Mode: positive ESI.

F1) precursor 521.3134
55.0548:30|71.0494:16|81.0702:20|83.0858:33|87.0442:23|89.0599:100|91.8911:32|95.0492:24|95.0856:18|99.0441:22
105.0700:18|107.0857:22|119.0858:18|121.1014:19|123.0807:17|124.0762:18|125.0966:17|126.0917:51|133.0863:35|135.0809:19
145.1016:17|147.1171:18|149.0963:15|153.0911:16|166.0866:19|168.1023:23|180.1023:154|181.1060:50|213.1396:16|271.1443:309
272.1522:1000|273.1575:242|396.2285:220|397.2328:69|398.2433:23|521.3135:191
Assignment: Fragments with one fitting formula: 126.0917 C7H12NO+, 89.0599 C4H9O2+. Elutes at 3.4 min.

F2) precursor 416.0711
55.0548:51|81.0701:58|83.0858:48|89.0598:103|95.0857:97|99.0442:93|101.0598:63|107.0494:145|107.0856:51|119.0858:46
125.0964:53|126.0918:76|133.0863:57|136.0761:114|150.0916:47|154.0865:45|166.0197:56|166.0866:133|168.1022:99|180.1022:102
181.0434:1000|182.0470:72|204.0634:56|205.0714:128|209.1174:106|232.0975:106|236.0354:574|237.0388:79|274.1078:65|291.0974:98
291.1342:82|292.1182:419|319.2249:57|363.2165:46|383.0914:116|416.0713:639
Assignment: Fragments with one fitting formula: 136.0761 C8H10NO+, 133.0863 C6H13O3+, 126.0918 C7H12NO+, 125.0964 C8H13O+, 107.0856 C8H11+, 107.0494 C7H7O+, 101.0598 C5H9O2+, 99.0442 C5H7O2+, 95.0857 C7H11+, 89.0598 C4H9O2+, 81.0701 C6H9+, 55.0548 C4H7+. Elutes at 3.5 min.

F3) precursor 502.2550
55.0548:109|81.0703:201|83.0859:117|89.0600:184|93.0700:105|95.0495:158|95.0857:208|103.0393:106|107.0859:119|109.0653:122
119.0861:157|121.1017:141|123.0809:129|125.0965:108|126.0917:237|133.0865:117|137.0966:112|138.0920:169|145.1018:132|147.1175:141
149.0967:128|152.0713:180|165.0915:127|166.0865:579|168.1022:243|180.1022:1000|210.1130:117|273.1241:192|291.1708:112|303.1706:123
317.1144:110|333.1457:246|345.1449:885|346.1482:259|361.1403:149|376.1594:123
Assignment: Likely formula C26H35N3O7 ([M+H]+, ion C26H36N3O7+). This scan alone may not settle the call. Confidence 0.75. Elutes at 3.5 min.
Fragment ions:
361.1403 C18H21N2O6+ (C8H15NO lost)
345.1449 C18H21N2O5+ (C8H15NO2 lost)
333.1457 C17H21N2O5+ (C9H15NO2 lost)
317.1144 C16H17N2O5+ (C10H19NO2 lost)
303.1706 C17H23N2O3+ (C9H13NO4 lost)
291.1708 C16H23N2O3+
273.1241 C15H17N2O3+
210.1130 C11H16NO3+
180.1022 C10H14NO2+
168.1022 C9H14NO2+
166.0865 C9H12NO2+
165.0915 C10H13O2+
152.0713 C8H10NO2+
149.0967 C10H13O+
147.1175 C11H15+
145.1018 C11H13+
138.0920 C8H12NO+
137.0966 C9H13O+
126.0917 C7H12NO+
125.0965 C8H13O+
123.0809 C8H11O+
121.1017 C9H13+
119.0861 C9H11+
109.0653 C7H9O+
107.0859 C8H11+
103.0393 C4H7O3+
95.0857 C7H11+
95.0495 C6H7O+
93.0700 C7H9+
83.0859 C6H11+
81.0703 C6H9+
55.0548 C4H7+

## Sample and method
Species: Homo sapiens
Acquired on: Q Exactive
Study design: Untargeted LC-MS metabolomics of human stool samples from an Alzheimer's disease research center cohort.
Material: stool
Project: U19 Stanford ADRC Samples
